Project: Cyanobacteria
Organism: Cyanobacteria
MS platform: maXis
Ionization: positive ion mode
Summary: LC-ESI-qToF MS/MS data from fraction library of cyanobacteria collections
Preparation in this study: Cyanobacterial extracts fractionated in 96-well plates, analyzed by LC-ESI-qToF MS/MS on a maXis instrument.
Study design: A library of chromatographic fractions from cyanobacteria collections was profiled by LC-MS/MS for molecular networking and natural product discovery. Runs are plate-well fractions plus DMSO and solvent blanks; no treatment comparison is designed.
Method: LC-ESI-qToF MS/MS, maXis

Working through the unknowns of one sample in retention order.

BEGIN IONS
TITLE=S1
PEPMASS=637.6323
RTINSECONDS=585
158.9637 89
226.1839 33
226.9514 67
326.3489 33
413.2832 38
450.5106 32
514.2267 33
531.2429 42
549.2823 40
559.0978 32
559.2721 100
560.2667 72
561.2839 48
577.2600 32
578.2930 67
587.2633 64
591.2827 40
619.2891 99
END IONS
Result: Tentative composition C41H82NO3+. What was isolated is the M+1 isotope of that ion.

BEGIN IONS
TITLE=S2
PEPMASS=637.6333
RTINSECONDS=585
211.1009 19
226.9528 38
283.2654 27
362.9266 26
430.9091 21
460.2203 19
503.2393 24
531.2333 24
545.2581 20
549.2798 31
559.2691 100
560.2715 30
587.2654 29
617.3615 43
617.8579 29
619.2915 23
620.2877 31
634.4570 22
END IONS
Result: Tentative composition C41H82NO3+. What was isolated is the M+1 isotope of that ion.
